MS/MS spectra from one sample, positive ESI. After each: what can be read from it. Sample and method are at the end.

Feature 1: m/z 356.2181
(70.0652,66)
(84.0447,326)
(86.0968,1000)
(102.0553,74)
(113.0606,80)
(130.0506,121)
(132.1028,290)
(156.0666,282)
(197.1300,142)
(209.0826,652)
Tentative composition C17H30N3O5+. (p = 0.79). RT = 3.8 min.
Peaks: 70.0652: C4H8N+ | 84.0447: C4H6NO+ | 86.0968: C5H12N+ | 102.0553: C4H8NO2+ | 113.0606: C6H9O2+ | 130.0506: C5H8NO3+ | 132.1028: C6H14NO2+ | 209.0826: C14H11NO+•

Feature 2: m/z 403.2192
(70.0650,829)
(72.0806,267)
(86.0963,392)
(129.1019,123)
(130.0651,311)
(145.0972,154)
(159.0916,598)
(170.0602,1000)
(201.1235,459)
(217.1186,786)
Tentative composition C17H31N4O7+. (p = 0.61). RT = 3.4 min.
Peaks: 70.0650: C4H8N+ | 72.0806: C4H10N+ | 86.0963: C5H12N+ | 129.1019: C6H13N2O+ | 130.0651: C9H8N+ | 145.0972: C6H13N2O2+ | 159.0916: C10H11N2+ | 170.0602: C11H8NO+ | 201.1235: C9H17N2O3+ | 217.1186: C9H17N2O4+ (C8H14N2O3 lost)

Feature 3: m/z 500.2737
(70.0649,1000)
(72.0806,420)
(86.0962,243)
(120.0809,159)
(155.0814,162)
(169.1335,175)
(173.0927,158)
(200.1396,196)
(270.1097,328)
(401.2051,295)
Tentative composition C22H38N5O8+. The call may need more than this one scan. (p = 0.55). RT = 3.3 min.
Peaks: 70.0649: C4H8N+ | 72.0806: C4H10N+ | 86.0962: C5H12N+ | 120.0809: C8H10N+ | 155.0814: C7H11N2O2+ | 169.1335: C9H17N2O+ | 173.0927: C7H13N2O3+ | 200.1396: C9H18N3O2+ | 270.1097: C13H18O6+•

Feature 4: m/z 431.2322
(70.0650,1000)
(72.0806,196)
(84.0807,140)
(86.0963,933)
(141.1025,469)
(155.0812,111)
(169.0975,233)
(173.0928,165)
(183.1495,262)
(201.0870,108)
Tentative composition C19H35N4O5S+. (p = 0.61). RT = 3.4 min.
Peaks: 70.0650: C4H8N+ | 72.0806: C4H10N+ | 84.0807: C5H10N+ | 86.0963: C5H12N+ | 141.1025: C7H13N2O+ | 155.0812: C7H11N2O2+ | 169.0975: C8H13N2O2+ | 173.0928: C7H13N2O3+ | 183.1495: C10H19N2O+ | 201.0870: C8H13N2O4+

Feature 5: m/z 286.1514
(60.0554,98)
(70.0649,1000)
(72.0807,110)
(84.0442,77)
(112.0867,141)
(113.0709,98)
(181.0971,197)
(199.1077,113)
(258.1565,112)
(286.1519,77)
Tentative composition C11H20N5O4+. (p = 0.50). RT = 3.4 min.
Peaks: 70.0649: C4H8N+ | 72.0807: C4H10N+ | 84.0442: C4H6NO+ | 112.0867: C5H10N3+ (C6H10N2O4 lost) | 113.0709: C5H9N2O+ (C6H11N3O3 lost) | 181.0971: C9H13N2O2+ (C2H7N3O2 lost) | 199.1077: C9H15N2O3+ (C2H5N3O lost) | 258.1565: C10H20N5O3+ (CO lost) | 286.1519: C11H20N5O4+ (precursor)

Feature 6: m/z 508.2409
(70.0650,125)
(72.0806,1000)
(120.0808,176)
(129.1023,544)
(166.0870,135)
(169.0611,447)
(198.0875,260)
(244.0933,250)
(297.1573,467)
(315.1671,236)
Tentative composition C23H34N5O8+. (p = 0.61). RT = 3.7 min.
Candidates for C23H33N5O8 [M+H]+, with the chance of each: 9% CC(C)C(NC(=O)C(CC(=O)O)NC(=O)C(N)CCC(N)=O)C(=O)NC(Cc1ccccc1)C(=O)O (in silico) | 3% CC(C)C(NC(=O)CNC(=O)CNC(=O)CCC(N)C(=O)O)C(=O)NC(Cc1ccccc1)C(=O)O (in silico) | 88% other
Peaks: 70.0650: C4H8N+ | 72.0806: C4H10N+ | 120.0808: C8H10N+ | 129.1023: C6H13N2O+ | 166.0870: C9H12NO2+ | 169.0611: C7H9N2O3+ | 198.0875: C8H12N3O3+ | 244.0933: C9H14N3O5+

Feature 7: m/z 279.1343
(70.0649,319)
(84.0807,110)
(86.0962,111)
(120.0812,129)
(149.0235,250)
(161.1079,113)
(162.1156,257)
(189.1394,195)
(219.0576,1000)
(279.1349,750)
Tentative composition C14H19N2O4+. Another ion of the same compound would help confirm this. (p = 0.66). RT = 3.2 min.
Peaks: 70.0649: C4H8N+ | 84.0807: C5H10N+ (C9H9NO4 lost) | 86.0962: C5H12N+ (C9H7NO4 lost) | 120.0812: C8H10N+ (C6H9NO4 lost) | 149.0235: C8H5O3+ (C6H14N2O lost) | 161.1079: C10H13N2+ (C4H6O4 lost) | 162.1156: C10H14N2+• | 189.1394: C12H17N2+ (C2H2O4 lost) | 279.1349: C14H19N2O4+ (precursor)

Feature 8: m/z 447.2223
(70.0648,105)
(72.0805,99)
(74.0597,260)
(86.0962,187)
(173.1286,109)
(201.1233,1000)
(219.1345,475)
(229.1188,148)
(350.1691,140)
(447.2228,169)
Likely formula C20H32N4O6 ([M+Na]+, ion C20H32N4NaO6+). Likely class: Polypeptides. A better scan would help confirm this. (p = 0.88). RT = 3.6 min.
Peaks: 70.0648: C4H8N+ | 72.0805: C4H10N+ | 74.0597: C3H8NO+ | 86.0962: C5H12N+ | 173.1286: C8H17N2O2+ | 201.1233: C9H17N2O3+ | 350.1691: C15H25N3NaO5+ (C5H7NO lost) | 447.2228: C20H32N4NaO6+ (precursor)

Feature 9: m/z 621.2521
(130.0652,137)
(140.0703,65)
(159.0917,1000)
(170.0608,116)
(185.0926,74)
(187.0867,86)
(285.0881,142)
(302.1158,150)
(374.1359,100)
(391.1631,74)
Tentative composition C27H37N6O11+. (p = 0.51). RT = 3.2 min.
Peaks: 130.0652: C9H8N+ | 140.0703: C7H10NO2+ | 159.0917: C10H11N2+ | 170.0608: C11H8NO+ | 185.0926: C8H13N2O3+ | 187.0867: C11H11N2O+ | 285.0881: C16H9N6+

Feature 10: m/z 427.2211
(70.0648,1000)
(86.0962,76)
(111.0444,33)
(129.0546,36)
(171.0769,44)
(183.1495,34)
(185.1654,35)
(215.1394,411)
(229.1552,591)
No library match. Formula: undetermined. Low-mass fragments fit 86.0962 C5H12N+, 70.0648 C4H8N+. RT = 3.7 min

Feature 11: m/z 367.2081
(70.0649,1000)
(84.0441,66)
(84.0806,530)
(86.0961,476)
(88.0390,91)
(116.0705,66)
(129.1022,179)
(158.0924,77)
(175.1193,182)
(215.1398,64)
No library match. Tentative formulas, best first: C15H31N2O8+ (score 0.22, explains 78%). Low-mass fragments fit 158.0924 C6H12N3O2+, 129.1022 C6H13N2O+, 116.0705 C5H10NO2+, 88.0390 C3H6NO2+, 86.0961 C5H12N+, 84.0806 C5H10N+, 84.0441 C4H6NO+, 70.0649 C4H8N+. RT = 3.2 min

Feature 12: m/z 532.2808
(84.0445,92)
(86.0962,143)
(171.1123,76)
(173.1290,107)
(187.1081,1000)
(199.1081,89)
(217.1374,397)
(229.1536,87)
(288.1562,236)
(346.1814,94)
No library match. Formula: undetermined. Low-mass fragments fit 86.0962 C5H12N+, 84.0445 C4H6NO+. RT = 3.1 min

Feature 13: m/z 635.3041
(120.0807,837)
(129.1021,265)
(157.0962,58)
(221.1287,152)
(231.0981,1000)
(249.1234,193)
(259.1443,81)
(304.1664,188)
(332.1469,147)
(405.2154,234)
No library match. Formula: undetermined. Low-mass fragments fit 129.1021 C6H13N2O+, 120.0807 C8H10N+. RT = 3.7 min

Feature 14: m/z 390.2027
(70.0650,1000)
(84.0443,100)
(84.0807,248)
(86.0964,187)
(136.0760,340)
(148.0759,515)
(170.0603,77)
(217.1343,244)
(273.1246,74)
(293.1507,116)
Likely formula C20H27N3O5 ([M+H]+, ion C20H28N3O5+). (p = 0.78). RT = 3.2 min.
Peaks: 70.0650: C4H8N+ | 84.0443: C4H6NO+ | 84.0807: C5H10N+ | 86.0964: C5H12N+ | 136.0760: C8H10NO+ | 148.0759: C9H10NO+ | 170.0603: C11H8NO+ | 217.1343: C13H17N2O+ (C7H11NO4 lost)

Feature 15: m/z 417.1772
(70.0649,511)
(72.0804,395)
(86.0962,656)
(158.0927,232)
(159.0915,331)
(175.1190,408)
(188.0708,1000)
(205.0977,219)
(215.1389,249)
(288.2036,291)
Likely formula C20H24N4O6 ([M+H]+, ion C20H25N4O6+). (p = 0.81). RT = 3.2 min.
Peaks: 70.0649: C4H8N+ | 72.0804: C4H10N+ | 86.0962: C5H12N+ | 158.0927: C6H12N3O2+ | 159.0915: C10H11N2+ | 175.1190: C6H15N4O2+ | 188.0708: C11H10NO2+ | 205.0977: C11H13N2O2+ | 215.1389: C10H19N2O3+

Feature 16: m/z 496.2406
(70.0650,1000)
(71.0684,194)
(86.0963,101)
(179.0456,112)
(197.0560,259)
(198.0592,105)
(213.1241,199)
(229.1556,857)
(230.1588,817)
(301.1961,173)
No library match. Formula: undetermined. Low-mass fragments fit 86.0963 C5H12N+, 70.0650 C4H8N+. RT = 3.7 min

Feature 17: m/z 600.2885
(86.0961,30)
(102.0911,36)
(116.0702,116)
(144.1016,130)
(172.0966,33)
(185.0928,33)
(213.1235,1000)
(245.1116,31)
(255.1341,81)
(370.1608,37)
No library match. Formula: undetermined. Low-mass fragments fit 144.1016 C7H14NO2+, 116.0702 C5H10NO2+. RT = 3.5 min

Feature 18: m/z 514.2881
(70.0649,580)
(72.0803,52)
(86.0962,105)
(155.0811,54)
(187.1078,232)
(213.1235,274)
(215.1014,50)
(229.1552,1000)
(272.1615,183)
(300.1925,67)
Likely formula C23H39N5O8 ([M+H]+, ion C23H40N5O8+). (p = 0.87). RT = 3.7 min.
Peaks: 70.0649: C4H8N+ | 72.0803: C4H10N+ | 86.0962: C5H12N+ | 155.0811: C7H11N2O2+ | 187.1078: C8H15N2O3+ | 213.1235: C10H17N2O3+ | 229.1552: C11H21N2O3+ | 300.1925: C14H26N3O4+

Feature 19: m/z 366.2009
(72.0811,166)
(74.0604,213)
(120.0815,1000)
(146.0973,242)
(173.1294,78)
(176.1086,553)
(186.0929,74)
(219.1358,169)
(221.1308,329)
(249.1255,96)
Likely formula C16H29N3O5 ([M+Na]+, ion C16H29N3NaO5+). A better scan would help confirm this. (p = 0.80). RT = 3.7 min.
Candidates for C16H29N3O5 [M+Na]+, with the chance of each: 11% CCC(C)C(NC(=O)C(CCCCNC(C)=O)NC(C)=O)C(=O)O (in silico) | 4% CC(=O)NCCCCC(NC(C)=O)C(=O)NC(CC(C)C)C(=O)O (in silico) | 85% other
Peaks: 72.0811: C4H10N+ | 74.0604: C3H8NO+ | 120.0815: C8H10N+ | 146.0973: C10H12N+ | 219.1358: C12H20NaO2+ (C4H9N3O3 lost)

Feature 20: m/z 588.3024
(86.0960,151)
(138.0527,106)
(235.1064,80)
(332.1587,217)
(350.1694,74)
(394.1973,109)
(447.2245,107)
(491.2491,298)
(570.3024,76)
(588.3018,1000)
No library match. Formula: undetermined. Low-mass fragments fit 86.0960 C5H12N+. RT = 3.9 min

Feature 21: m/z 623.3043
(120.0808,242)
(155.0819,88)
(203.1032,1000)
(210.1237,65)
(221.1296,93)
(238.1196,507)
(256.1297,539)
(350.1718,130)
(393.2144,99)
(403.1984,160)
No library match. Formula: undetermined. Low-mass fragments fit 155.0819 C7H11N2O2+, 120.0808 C8H10N+. RT = 3.1 min

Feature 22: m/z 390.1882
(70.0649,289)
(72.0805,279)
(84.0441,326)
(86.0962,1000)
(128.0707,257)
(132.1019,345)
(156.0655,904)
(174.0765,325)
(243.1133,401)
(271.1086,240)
Likely formula C16H27N3O8 ([M+H]+, ion C16H28N3O8+). Likely class: Carboxylic acids and derivatives. A better scan would help confirm this. (p = 0.83). RT = 3.3 min.
Candidates for C16H27N3O8 [M+H]+, with the chance of each: 19% CC(C)CC(NC(=O)CCC(N)C(=O)O)C(=O)NC(CCC(=O)O)C(=O)O | 13% CC(C)CC(NC(=O)CCC(NC(=O)CCC(N)C(=O)O)C(=O)O)C(=O)O (in silico) | 68% other
Peaks: 70.0649: C4H8N+ | 72.0805: C4H10N+ | 84.0441: C4H6NO+ | 86.0962: C5H12N+ | 128.0707: C6H10NO2+ | 132.1019: C6H14NO2+ | 156.0655: C7H10NO3+ | 174.0765: C7H12NO4+ | 243.1133: C14H15N2O2+ (C2H13NO6 lost) | 271.1086: C15H15N2O3+ (CH13NO5 lost)

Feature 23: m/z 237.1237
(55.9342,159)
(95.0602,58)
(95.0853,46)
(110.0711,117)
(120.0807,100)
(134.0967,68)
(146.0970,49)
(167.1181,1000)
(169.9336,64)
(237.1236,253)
Tentative composition C12H17N2O3+. (p = 0.60). RT = 3.7 min.
Peaks: 95.0602: C5H7N2+ (C7H10O3 lost) | 95.0853: C7H11+ (C5H6N2O3 lost) | 120.0807: C8H10N+ (C4H7NO3 lost) | 134.0967: C9H12N+ (C3H5NO3 lost) | 146.0970: C10H12N+ (C2H5NO3 lost) | 167.1181: C9H15N2O+ (C3H2O2 lost) | 237.1236: C12H17N2O3+ (precursor)

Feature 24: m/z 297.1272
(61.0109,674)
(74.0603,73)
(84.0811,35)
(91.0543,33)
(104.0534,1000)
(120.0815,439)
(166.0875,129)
[M+H]+ of C14H20N2O3S; a weak lead is H-Met-Phe-OH, CSCCC(N)C(=O)NC(Cc1ccccc1)C(=O)O or something close to it. Likely class: Carboxylic acids and derivatives. (p = 0.69). RT = 3.6 min.
Candidates for C14H20N2O3S [M+H]+, with the chance of each: 69% H-Met-Phe-OH, CSCCC(N)C(=O)NC(Cc1ccccc1)C(=O)O | 31% other
Peaks: 61.0109: C2H5S+ | 74.0603: C3H8NO+ | 104.0534: C4H10NS+ (C10H11NO3 lost) | 120.0815: C8H10N+ (C6H11NO3S lost)

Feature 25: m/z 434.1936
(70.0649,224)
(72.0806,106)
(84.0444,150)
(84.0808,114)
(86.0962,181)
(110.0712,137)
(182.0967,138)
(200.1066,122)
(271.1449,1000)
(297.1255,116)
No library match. Formula: undetermined. Low-mass fragments fit 110.0712 C5H8N3+, 86.0962 C5H12N+, 84.0808 C5H10N+, 84.0444 C4H6NO+, 72.0806 C4H10N+, 70.0649 C4H8N+. RT = 3.4 min

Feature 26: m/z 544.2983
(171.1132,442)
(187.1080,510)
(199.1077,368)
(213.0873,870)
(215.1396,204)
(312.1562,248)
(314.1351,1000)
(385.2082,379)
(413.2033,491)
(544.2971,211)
Likely formula C24H41N5O9 ([M+H]+, ion C24H42N5O9+). (p = 0.73). RT = 3.7 min.
Candidates for C24H41N5O9 [M+H]+, with the chance of each: 11% CCC(C)C(NC(=O)C(NC(=O)C1CCCN1C(=O)C(N)CC(=O)O)C(C)O)C(=O)NC(C(=O)O)C(C)C (in silico) | 9% CC(C)CC(NC(=O)C(NC(=O)C1CCCN1C(=O)C(N)C(C)C)C(C)O)C(=O)NC(CC(=O)O)C(=O)O | 80% other
Peaks: 171.1132: C8H15N2O2+ | 187.1080: C8H15N2O3+ | 199.1077: C9H15N2O3+ | 213.0873: C9H13N2O4+ | 215.1396: C10H19N2O3+ | 314.1351: C13H20N3O6+ | 385.2082: C17H29N4O6+ (C7H13NO3 lost) | 413.2033: C18H29N4O7+ (C6H13NO2 lost) | 544.2971: C24H42N5O9+ (precursor)

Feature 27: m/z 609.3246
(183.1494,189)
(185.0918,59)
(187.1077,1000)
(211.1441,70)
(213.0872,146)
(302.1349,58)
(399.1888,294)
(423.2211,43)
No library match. Formula: undetermined. RT = 3.2 min

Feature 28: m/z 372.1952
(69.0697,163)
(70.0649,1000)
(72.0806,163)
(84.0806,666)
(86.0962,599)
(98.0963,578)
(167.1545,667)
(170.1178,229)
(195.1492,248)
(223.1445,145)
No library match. Tentative formulas, best first: C17H30N3O4S+ (score 0.63, explains 97%). If right, neutral C17H29N3O4S, [M+H]+. Assuming C17H30N3O4S+: fragment formulas: 223.1445 C12H19N2O2+, 195.1492 C11H19N2O+, 170.1178 C9H16NO2+, 167.1545 C10H19N2+, 98.0963 C6H12N+, 86.0962 C5H12N+, 84.0806 C5H10N+, 72.0806 C4H10N+, 70.0649 C4H8N+, 69.0697 C5H9+. RT = 3.7 min

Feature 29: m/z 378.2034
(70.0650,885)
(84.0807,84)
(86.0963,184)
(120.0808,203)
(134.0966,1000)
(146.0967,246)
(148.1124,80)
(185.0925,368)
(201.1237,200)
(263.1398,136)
Likely formula C19H27N3O5 ([M+H]+, ion C19H28N3O5+). Likely class: Carboxylic acids and derivatives. (p = 0.80). RT = 3.4 min.
Candidates for C19H27N3O5 [M+H]+, with the chance of each: 14% CNC(Cc1ccccc1)C(=O)NC(C(=O)N1CCCC1C(=O)O)C(C)O (in silico) | 86% other
Peaks: 70.0650: C4H8N+ | 84.0807: C5H10N+ | 86.0963: C5H12N+ | 120.0808: C8H10N+ | 134.0966: C9H12N+ | 146.0967: C10H12N+ | 148.1124: C10H14N+ | 185.0925: C8H13N2O3+ (C11H15NO2 lost) | 201.1237: C9H17N2O3+ (C10H11NO2 lost) | 263.1398: C14H19N2O3+ (C5H9NO2 lost)

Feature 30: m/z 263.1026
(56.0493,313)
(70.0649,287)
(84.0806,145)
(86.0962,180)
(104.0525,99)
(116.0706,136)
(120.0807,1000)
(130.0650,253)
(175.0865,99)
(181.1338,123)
Tentative composition C13H15N2O4+. Likely class: Carboxylic acids and derivatives. (p = 0.79). RT = 3.6 min.
Candidates, with the chance of each: 6% O=C(O)CC1NC(=O)C(Cc2ccccc2)NC1=O as [M+H]+ | 5% Asp-Phe, NC(CC(=O)O)C(=O)NC(Cc1ccccc1)C(=O)O as [M+H-H2O]+ | 89% other
Peaks: 56.0493: C3H6N+ | 70.0649: C4H8N+ (C9H7NO4 lost) | 84.0806: C5H10N+ (C8H5NO4 lost) | 116.0706: C5H10NO2+ (C8H5NO2 lost) | 120.0807: C8H10N+ (C5H5NO4 lost) | 130.0650: C9H8N+ (C4H7NO4 lost) | 175.0865: C10H11N2O+ (C3H4O3 lost)

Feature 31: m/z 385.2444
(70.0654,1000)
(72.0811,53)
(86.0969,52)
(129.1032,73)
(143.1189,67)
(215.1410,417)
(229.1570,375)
Likely formula C18H32N4O5 ([M+H]+, ion C18H33N4O5+). Likely class: Polypeptides. A better scan would help confirm this. (p = 0.92). RT = 3.6 min.
Candidates for C18H32N4O5 [M+H]+, with the chance of each: 12% CCC(C)C(NC(=O)CN)C(=O)N1CCCC1C(=O)NC(C(=O)O)C(C)C (in silico) | 5% CC(C)CC(NC(=O)CN)C(=O)N1CCCC1C(=O)NC(C(=O)O)C(C)C (in silico) | 83% other
Peaks: 70.0654: C4H8N+ | 72.0811: C4H10N+ | 86.0969: C5H12N+

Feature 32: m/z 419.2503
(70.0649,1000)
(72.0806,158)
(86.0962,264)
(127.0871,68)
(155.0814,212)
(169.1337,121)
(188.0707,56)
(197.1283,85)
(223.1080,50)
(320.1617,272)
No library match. Formula: undetermined. Low-mass fragments fit 169.1337 C9H17N2O+, 155.0814 C7H11N2O2+, 127.0871 C6H11N2O+, 86.0962 C5H12N+, 72.0806 C4H10N+, 70.0649 C4H8N+. RT = 3.8 min

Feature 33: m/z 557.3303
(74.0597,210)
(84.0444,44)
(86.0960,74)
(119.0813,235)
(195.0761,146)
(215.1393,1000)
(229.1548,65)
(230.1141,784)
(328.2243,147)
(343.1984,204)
Likely formula C25H44N6O8 ([M+H]+, ion C25H45N6O8+). (p = 0.75). RT = 3.8 min.
Peaks: 74.0597: C3H8NO+ | 84.0444: C4H6NO+ | 86.0960: C5H12N+ | 119.0813: C4H11N2O2+ | 195.0761: C9H11N2O3+ | 215.1393: C10H19N2O3+ | 229.1548: C11H21N2O3+ | 230.1141: C9H16N3O4+

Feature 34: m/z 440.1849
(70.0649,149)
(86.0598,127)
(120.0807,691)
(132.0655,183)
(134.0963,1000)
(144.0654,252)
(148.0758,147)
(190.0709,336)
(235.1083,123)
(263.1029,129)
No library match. Formula: undetermined. Low-mass fragments fit 144.0654 C6H10NO3+, 134.0963 C9H12N+, 132.0655 C5H10NO3+, 120.0807 C8H10N+, 86.0598 C4H8NO+, 70.0649 C4H8N+. RT = 3.4 min

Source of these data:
Organism: Amycolatopsis japonicum
MS platform: Orbitrap ID-X
Study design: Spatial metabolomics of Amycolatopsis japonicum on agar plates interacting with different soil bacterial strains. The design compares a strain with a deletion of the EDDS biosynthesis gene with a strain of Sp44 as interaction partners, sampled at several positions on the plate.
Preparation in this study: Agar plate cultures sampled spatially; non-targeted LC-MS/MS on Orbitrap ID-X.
Setting: agar plate
Data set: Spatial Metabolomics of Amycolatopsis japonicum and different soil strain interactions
